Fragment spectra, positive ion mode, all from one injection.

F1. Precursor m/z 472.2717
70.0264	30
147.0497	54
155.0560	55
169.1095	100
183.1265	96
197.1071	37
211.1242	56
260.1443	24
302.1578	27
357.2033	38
No formula scored well. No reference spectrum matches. Elutes at 2.5 min.

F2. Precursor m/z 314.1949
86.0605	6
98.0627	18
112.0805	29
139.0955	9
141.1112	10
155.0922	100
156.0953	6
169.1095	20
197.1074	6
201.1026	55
By mass alone: 155.0922 C6H11N4O+, 86.0605 C4H8NO+. No formula scored well. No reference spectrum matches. Elutes at 2.5 min.

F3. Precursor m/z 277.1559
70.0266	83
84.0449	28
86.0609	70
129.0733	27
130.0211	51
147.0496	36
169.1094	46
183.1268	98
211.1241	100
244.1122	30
By mass alone: 84.0449 C4H6NO+. No formula scored well. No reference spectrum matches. Elutes at 2.6 min.

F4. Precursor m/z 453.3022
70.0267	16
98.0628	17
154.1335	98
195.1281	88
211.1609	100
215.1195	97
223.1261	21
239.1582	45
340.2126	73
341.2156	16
By mass alone: 154.1335 C8H16N3+. No formula scored well. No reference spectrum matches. Elutes at 3.2 min.

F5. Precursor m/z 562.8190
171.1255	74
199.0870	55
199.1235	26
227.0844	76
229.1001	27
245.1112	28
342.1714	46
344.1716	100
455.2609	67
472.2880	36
No formula scored well. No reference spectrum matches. Elutes at 3.4 min.

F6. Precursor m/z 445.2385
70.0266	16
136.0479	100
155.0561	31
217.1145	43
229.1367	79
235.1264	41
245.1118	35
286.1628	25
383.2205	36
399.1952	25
Probably not a sample metabolite as such: magnesium adduct ion, MgC17H38N2O8Na+. Elutes at 3.4 min.

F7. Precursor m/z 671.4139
120.0508	7
217.1147	11
245.1114	13	C8H15N5O4+•
279.1566	10	C12H19N6O2+
342.1710	5
360.1826	11	C21H22N5O+
376.2149	23	C24H28N2O2+•
377.2174	5
473.2716	100	C20H37N6O7+
474.2745	31
Ion formula probably C35H55N6O7+. This spectrum alone may not be enough to confirm it. Elutes at 3.4 min.

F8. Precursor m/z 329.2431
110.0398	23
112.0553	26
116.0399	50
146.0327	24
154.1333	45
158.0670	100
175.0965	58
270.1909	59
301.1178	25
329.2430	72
No formula scored well. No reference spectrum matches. Elutes at 3.7 min.

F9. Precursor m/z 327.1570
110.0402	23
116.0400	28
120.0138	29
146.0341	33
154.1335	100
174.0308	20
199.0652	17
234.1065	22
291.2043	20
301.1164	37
By mass alone: 154.1335 C8H16N3+. No formula scored well. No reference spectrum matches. Elutes at 3.8 min.

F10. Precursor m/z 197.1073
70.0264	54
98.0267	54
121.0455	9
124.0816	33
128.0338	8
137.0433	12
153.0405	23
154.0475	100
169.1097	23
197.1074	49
No formula scored well. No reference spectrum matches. Elutes at 3.9 min.

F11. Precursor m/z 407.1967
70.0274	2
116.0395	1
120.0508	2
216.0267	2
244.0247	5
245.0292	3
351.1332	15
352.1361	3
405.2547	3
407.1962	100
Neutral losses: C4H8 to 351.1332. No formula scored well. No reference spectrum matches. Elutes at 4.1 min.

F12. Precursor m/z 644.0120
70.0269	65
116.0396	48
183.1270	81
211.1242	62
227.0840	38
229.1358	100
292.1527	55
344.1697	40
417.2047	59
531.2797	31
No formula scored well. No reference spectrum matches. Elutes at 4.2 min.

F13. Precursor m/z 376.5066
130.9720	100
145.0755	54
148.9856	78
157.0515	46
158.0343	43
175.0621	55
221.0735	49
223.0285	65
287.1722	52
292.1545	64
Likely inorganic or metal-containing ion. This scan alone may not settle the call. Elutes at 4.4 min.

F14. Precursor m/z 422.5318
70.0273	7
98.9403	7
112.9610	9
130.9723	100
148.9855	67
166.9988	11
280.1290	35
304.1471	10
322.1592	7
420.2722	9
Likely inorganic or metal-containing ion. This scan alone may not settle the call. Elutes at 4.5 min.

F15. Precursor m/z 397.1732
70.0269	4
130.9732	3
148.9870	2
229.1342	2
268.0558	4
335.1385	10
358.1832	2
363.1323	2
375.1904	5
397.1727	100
Ion formula probably C20H26N2NaO5+. This scan alone may not settle the call. Elutes at 4.6 min.

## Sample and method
Organism: Micrococcus sp.
Instrument: impact HD
Setting: human skin isolate
Medium: TSB
Material: culture extract of skin isolate
Extract: SPE HLB, 100% MeOH elution
Data set: Human Skin Microbiome Isolates
Accession: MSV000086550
